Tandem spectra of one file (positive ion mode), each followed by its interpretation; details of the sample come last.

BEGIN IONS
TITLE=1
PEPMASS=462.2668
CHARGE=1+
126.0221 100 C2H8NO3S+
133.1016 12 C10H13+
157.1016 12 C12H13+
159.1169 22 C12H15+
185.1331 12 C14H17+
199.1484 23 C15H19+
208.0637 31 C7H14NO4S+
209.1326 36 C16H17+
213.1635 24 C16H21+
227.1436 31 C16H19O+
227.1793 18 C17H23+
319.2426 50 C24H31+ (loss of C2H9NO4S)
337.2531 73 C24H33O+ (loss of C2H7NO3S)
462.2670 60 precursor
END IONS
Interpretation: Tentative composition C26H40NO4S+. Retention time: 4.7 min.

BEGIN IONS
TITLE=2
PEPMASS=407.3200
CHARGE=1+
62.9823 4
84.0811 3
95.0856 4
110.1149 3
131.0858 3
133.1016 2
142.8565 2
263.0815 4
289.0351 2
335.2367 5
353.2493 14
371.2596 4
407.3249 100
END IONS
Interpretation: Fragments with one fitting formula: 133.1016 C10H13+, 131.0858 C10H11+, 95.0856 C7H11+, 84.0811 C5H10N+. Possible markers: 84.0811 (lysine or pipecolate immonium). No formula scored well. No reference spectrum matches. Retention time: 4.9 min.

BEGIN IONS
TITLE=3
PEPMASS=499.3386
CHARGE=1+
57.0031 1
105.0713 2
116.9627 1
209.1160 7 C10H18NaO3+
298.8717 2
313.2159 3 C21H29O2+ (loss of C8H19NaO3)
392.0296 2
481.3283 2 C29H46NaO4+ (loss of H2O)
499.3429 100 precursor
END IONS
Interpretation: Tentative composition C29H48NaO5+. Retention time: 5.1 min.
Chance of each structure for C29H48O5 [M+Na]+: 0.22 CCC1(CC)CCC2(OC3CC4C5CCC6CC(O)CCC6(C)C5C(O)CC4(C)C3C2(C)O)O1; 0.04 CC12CCC(O)CC1CCC1C3CC4OC5(CC(C)(C)C(C)(C)O5)C(C)(O)C4C3(C)CC(O)C12; 0.74 something else

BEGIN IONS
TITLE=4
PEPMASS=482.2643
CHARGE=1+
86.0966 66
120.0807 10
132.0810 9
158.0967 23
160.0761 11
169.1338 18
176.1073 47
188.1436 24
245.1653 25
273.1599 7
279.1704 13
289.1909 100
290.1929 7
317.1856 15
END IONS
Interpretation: Fragments with one fitting formula: 169.1338 C9H17N2O+, 158.0967 C11H12N+, 132.0810 C9H10N+, 120.0807 C8H10N+, 86.0966 C5H12N+. Possible markers: 86.0966 (leucine or isoleucine immonium). Tentative formulas, best first: C27H36N3O5+, score 0.22. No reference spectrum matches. Retention time: 4.8 min.

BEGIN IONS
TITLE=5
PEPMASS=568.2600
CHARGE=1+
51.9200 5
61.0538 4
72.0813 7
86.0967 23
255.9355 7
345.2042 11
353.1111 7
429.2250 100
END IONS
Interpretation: Fragments with one fitting formula: 86.0967 C5H12N+, 72.0813 C4H10N+. Possible markers: 86.0967 (leucine or isoleucine immonium). No formula scored well. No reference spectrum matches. Retention time: 4.7 min.

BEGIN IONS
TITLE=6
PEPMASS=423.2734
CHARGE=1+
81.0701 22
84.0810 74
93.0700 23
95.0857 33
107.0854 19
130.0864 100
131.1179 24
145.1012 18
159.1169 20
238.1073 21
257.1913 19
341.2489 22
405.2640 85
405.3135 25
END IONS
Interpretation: Mass differences fit H2O to 405.2640. Fragments with one fitting formula: 159.1169 C12H15+, 145.1012 C11H13+, 130.0864 C6H12NO2+, 107.0854 C8H11+, 95.0857 C7H11+, 93.0700 C7H9+, 84.0810 C5H10N+, 81.0701 C6H9+. Possible markers: 84.0810 (lysine or pipecolate immonium). Tentative formulas, best first: C25H35N4O2+, score 0.10. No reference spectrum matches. Retention time: 4.8 min.

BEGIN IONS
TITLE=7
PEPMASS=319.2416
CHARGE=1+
81.0702 5 C6H9+
95.0856 6 C7H11+
107.0857 5 C8H11+
109.1014 5 C8H13+
121.1014 5 C9H13+ (loss of C15H18)
159.1170 13 C12H15+ (loss of C12H16)
209.1327 15 C16H17+ (loss of C8H14)
211.1485 10 C16H19+ (loss of C8H12)
223.1485 18 C17H19+ (loss of C7H12)
225.1644 5 C17H21+ (loss of C7H10)
237.1640 7 C18H21+ (loss of C6H10)
249.1642 5 C19H21+ (loss of C5H10)
263.1795 12 C20H23+ (loss of C4H8)
319.2423 100 precursor
END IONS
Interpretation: Tentative composition C24H31+. This scan alone may not settle the call. Retention time: 4.5 min.

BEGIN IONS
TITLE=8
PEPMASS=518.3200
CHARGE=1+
50.0542 4
86.0965 19 C5H12N+
104.1072 68 C5H14NO+
184.0737 100
351.0787 5
END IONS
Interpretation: Tentative composition C24H50NNaO7P+. Another ion of the same compound would help confirm this. Retention time: 5.0 min.

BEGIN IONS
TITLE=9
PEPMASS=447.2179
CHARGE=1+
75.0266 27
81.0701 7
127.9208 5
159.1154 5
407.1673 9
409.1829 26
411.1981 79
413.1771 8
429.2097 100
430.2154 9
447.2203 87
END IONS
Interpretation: Mass differences fit H2O to 429.2097, 2 H2O to 411.1981. Tentative formulas, best first: C23H36NaO5S+, score 0.58; C18H40O8PS+, score 0.16; C25H35O5S+, score 0.10. If right, neutral C23H36O5S, [M+Na]+. Assuming C23H36NaO5S+: fragment formulas: 429.2097 C23H34NaO4S+, 81.0701 C6H9+, 75.0266 C3H7S+. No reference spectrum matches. Retention time: 5.1 min.

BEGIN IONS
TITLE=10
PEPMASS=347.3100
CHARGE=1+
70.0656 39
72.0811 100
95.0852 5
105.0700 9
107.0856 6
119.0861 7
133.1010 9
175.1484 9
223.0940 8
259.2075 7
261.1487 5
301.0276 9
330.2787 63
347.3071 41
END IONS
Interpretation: Fragments with one fitting formula: 133.1010 C10H13+, 119.0861 C9H11+, 107.0856 C8H11+, 105.0700 C8H9+, 95.0852 C7H11+, 72.0811 C4H10N+, 70.0656 C4H8N+. Possible markers: 70.0656 (proline immonium). No formula scored well. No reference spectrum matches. Retention time: 4.9 min.

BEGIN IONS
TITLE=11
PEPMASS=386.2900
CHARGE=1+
55.0547 9 C4H7+
60.0812 27 C3H10N+
67.0547 14 C5H7+
81.0702 11 C6H9+
83.0857 37 C6H11+
95.0857 64 C7H11+
105.0701 52 C8H9+
109.1015 74 C8H13+
123.1163 9 C9H15+
165.1635 23 C12H21+
183.1747 28 C12H23O+
345.0899 10
363.1008 12
386.2903 100 precursor
END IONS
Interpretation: Tentatively the lipid CAR 14:1;O (C21H39NO5, [M+H]+). Retention time: 5.1 min.

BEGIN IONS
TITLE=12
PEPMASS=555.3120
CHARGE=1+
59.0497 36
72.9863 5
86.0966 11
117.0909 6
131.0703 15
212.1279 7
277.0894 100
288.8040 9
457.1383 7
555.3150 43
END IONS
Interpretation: Fragments with one fitting formula: 86.0966 C5H12N+, 59.0497 C3H7O+. No formula scored well. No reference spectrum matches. Retention time: 4.9 min.

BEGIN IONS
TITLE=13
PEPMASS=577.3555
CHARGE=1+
70.0617 2
86.0965 2
95.0858 1
165.1890 2
167.8262 2
218.9185 1
226.0181 1
305.0504 2
316.9620 2
368.1149 1
466.2286 1
505.3348 81 C24H50NaO9+ (loss of C3H4O2)
506.3379 10
577.3566 100 precursor
END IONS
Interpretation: [M+Na]+ of C27H54O11; best candidate, uncertain: CCCCCCCCOCCOCCOCCOCCOCCOCCOCCOCCOCCC(=O)O. Retention time: 4.9 min.
Chance of each structure for C27H54O11 [M+Na]+: 0.50 CCCCCCCCOCCOCCOCCOCCOCCOCCOCCOCCOCCC(=O)O; 0.50 something else

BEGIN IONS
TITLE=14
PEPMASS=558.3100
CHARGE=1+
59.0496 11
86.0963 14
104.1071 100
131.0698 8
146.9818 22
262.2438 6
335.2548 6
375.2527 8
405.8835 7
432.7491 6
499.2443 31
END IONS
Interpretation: Fragments with one fitting formula: 104.1071 C5H14NO+, 86.0963 C5H12N+, 59.0496 C3H7O+. Possible markers: 104.1071 (choline). No formula scored well. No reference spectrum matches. Retention time: 5.0 min.

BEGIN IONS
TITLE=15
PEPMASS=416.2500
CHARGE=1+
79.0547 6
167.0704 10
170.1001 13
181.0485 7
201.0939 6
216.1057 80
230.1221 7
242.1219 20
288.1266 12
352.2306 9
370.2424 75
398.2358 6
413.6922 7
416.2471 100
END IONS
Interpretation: Fragments with one fitting formula: 79.0547 C6H7+. No formula scored well. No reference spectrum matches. Retention time: 4.7 min.

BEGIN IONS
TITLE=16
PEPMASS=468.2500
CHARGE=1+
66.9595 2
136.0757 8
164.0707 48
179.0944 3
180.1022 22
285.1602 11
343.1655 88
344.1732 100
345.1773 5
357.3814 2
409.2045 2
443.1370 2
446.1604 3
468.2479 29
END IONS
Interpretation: Tentative formulas, best first: C26H34N3O5+, score 0.35. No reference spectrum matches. Retention time: 5.1 min.

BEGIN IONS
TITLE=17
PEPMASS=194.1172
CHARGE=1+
57.0702 5 C4H9+ (loss of C7H7NO2)
58.0656 22 C3H8N+ (loss of C8H8O2)
95.0857 2
105.0701 2
107.0493 2
109.1012 5 C8H13+ (loss of C3H3NO2)
111.0805 2
113.9636 1
133.1011 1
135.0442 67 C8H7O2+ (loss of C3H9N)
149.1328 2
167.1443 1
188.9247 7
194.1178 100 precursor
END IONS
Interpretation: [M]+ of C11H16NO2; best candidate, uncertain: (4-carboxyphenyl)methyl-trimethylazanium, C[N+](C)(C)Cc1ccc(C(=O)O)cc1. Retention time: 4.8 min.
Chance of each structure for C11H16NO2 [M]+: 0.55 (4-carboxyphenyl)methyl-trimethylazanium, C[N+](C)(C)Cc1ccc(C(=O)O)cc1; 0.06 (3-carboxyphenyl)methyl-trimethylazanium, C[N+](C)(C)Cc1cccc(C(=O)O)c1; 0.39 something else

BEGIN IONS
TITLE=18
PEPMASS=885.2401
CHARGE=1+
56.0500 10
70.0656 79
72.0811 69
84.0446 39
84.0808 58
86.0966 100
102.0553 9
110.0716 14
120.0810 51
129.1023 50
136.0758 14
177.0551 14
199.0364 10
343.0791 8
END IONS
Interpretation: Fragments with one fitting formula: 129.1023 C6H13N2O+, 120.0810 C8H10N+, 102.0553 C4H8NO2+, 86.0966 C5H12N+, 84.0808 C5H10N+, 84.0446 C4H6NO+, 72.0811 C4H10N+, 70.0656 C4H8N+, 56.0500 C3H6N+. Possible markers: 120.0810 (phenylalanine immonium), 86.0966 (leucine or isoleucine immonium), 84.0808 (lysine or pipecolate immonium). No formula scored well. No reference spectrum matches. Retention time: 4.8 min.

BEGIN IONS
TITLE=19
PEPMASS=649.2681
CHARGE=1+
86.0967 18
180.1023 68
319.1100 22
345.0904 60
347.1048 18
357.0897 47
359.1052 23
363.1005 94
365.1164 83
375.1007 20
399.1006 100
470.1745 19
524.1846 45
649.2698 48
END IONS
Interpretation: Fragments with one fitting formula: 86.0967 C5H12N+. Possible markers: 86.0967 (leucine or isoleucine immonium). Tentative formulas, best first: C40H38N2NaO5+, score 0.11. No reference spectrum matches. Retention time: 5.1 min.

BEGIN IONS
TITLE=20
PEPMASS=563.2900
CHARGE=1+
70.0654 7 C4H8N+
83.9420 6
86.0965 48 C5H12N+
116.0708 73 C5H10NO2+
120.0811 49 C8H10N+
124.1120 6 C8H14N+
169.1342 10 C9H17N2O+
181.1339 44 C10H17N2O+
209.1287 22 C11H17N2O2+
225.1597 100 C12H21N2O2+
253.1546 62 C13H21N2O3+
263.1393 83 C14H19N2O3+
273.1650 12 C21H21+
400.2227 12 C22H30N3O4+ (loss of C6H13NO2S)
END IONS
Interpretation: C28H43N4O6S+; most likely C28H42N4O6S as [M+H]+. No structure assigned. Retention time: 4.5 min.

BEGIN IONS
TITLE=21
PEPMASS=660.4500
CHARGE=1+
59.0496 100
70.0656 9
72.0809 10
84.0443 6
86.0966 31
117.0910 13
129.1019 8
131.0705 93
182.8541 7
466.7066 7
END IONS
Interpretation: Fragments with one fitting formula: 131.0705 C6H11O3+, 86.0966 C5H12N+, 84.0443 C4H6NO+, 72.0809 C4H10N+, 70.0656 C4H8N+, 59.0496 C3H7O+. Possible markers: 86.0966 (leucine or isoleucine immonium). Tentative formulas, best first: C38H62NO8+, score 0.14. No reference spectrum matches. Retention time: 5.0 min.

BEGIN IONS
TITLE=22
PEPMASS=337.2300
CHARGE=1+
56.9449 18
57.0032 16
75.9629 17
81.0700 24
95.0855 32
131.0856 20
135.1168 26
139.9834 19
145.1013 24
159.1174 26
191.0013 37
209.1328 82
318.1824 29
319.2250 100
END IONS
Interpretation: Fragments with one fitting formula: 159.1174 C12H15+, 145.1013 C11H13+, 135.1168 C10H15+, 131.0856 C10H11+, 95.0855 C7H11+, 81.0700 C6H9+. No formula scored well. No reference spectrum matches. Retention time: 4.8 min.

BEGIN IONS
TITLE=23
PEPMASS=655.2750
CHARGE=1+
53.0602 5
68.8933 5
70.0655 13 C4H8N+
72.0810 5 C4H10N+
84.0813 6 C5H10N+
86.0967 25 C5H12N+
130.0118 6
156.9692 6
214.0316 6 C3H8N3O8+
214.9133 6
494.4437 6
512.7151 6
551.3372 6
655.2791 100 precursor
END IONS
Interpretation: Tentative composition C36H39N4O8+. This scan alone may not settle the call. Retention time: 4.8 min.

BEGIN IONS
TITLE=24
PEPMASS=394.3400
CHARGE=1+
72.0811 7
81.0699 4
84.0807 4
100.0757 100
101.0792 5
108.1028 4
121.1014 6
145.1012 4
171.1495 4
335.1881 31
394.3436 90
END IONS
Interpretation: Fragments with one fitting formula: 121.1014 C9H13+, 100.0757 C5H10NO+, 72.0811 C4H10N+. No formula scored well. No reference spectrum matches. Retention time: 4.9 min.

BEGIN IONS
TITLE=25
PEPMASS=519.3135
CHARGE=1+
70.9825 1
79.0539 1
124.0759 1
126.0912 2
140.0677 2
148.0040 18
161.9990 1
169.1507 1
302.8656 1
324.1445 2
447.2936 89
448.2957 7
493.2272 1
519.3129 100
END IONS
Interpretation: [M+Na]+ of C24H48O10; best candidate, uncertain: CCCCCCCOCCOCCOCCOCCOCCOCCOCCOCCC(=O)O. Retention time: 4.6 min.
Chance of each structure for C24H48O10 [M+Na]+: 0.63 CCCCCCCOCCOCCOCCOCCOCCOCCOCCOCCC(=O)O; 0.37 something else

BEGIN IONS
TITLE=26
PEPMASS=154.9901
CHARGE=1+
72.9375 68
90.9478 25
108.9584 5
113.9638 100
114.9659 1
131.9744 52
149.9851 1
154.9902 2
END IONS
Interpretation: Reads as inorganic or metal-containing ion. Retention time: 4.8 min.

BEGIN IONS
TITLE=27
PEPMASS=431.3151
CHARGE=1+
81.0701 13 C6H9+
95.0856 26 C7H11+
107.0857 24 C8H11+
109.1012 25 C8H13+
121.1017 9 C9H13+
133.1016 24 C10H13+
145.1012 13 C11H13+
147.1170 14 C11H15+
159.1174 40 C12H15+
161.1329 25 C12H17+
173.1323 23 C13H17+
255.2103 12 C19H27+ (loss of C8H16O4)
395.2971 13
413.3060 100 C27H41O3+ (loss of H2O)
END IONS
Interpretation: [M+H-2H2O]+ of C27H46O6; probably CC(CCCC(CO)C(=O)O)C1CCC2C3C(O)CC4CC(O)CCC4(C)C3CC(O)C12C or a near isomer. Likely class: Steroids and steroid derivatives. Retention time: 4.6 min.
Chance of each structure for C27H46O6 [M+H-2H2O]+: 0.31 CC(CCCC(CO)C(=O)O)C1CCC2C3C(O)CC4CC(O)CCC4(C)C3CC(O)C12C; 0.07 CC(CCC(O)C(C)C(=O)O)C1CCC2C3C(O)CC4CC(O)CCC4(C)C3CC(O)C12C; 0.04 CC(CC(O)CC(C)C1CCC2C3C(O)CC4CC(O)CCC4(C)C3CC(O)C12C)C(=O)O; 0.58 something else

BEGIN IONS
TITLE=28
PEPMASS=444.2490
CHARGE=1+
94.0653 6 C6H8N+
120.0810 3
122.0602 29 C7H8NO+
122.0965 3
138.0915 100 C8H12NO+
139.0953 3
140.1071 13 C8H14NO+
207.1493 15 C12H19N2O+
235.1442 5 C13H19N2O2+
251.1756 52 C14H23N2O2+ (loss of C10H11NO3)
252.1790 4
279.1702 15 C15H23N2O3+ (loss of C9H11NO2)
400.2252 3
444.2497 22 precursor
END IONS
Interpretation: Tentative composition C24H34N3O5+. Another ion of the same compound would help confirm this. Retention time: 4.7 min.

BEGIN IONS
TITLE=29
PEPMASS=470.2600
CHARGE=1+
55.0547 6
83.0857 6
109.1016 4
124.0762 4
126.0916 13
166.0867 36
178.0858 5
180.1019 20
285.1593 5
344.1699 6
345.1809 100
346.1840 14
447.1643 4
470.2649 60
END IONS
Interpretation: Fragments with one fitting formula: 126.0916 C7H12NO+, 83.0857 C6H11+, 55.0547 C4H7+. No formula scored well. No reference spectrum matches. Retention time: 5.1 min.

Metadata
Organism: Mus musculus
Instrument: Q Exactive
Extract: methanol-water (1:1)
Method: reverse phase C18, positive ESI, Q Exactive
Project: ABX 3D Mouse Plates 1-16
Tags: 3DMouse
Repository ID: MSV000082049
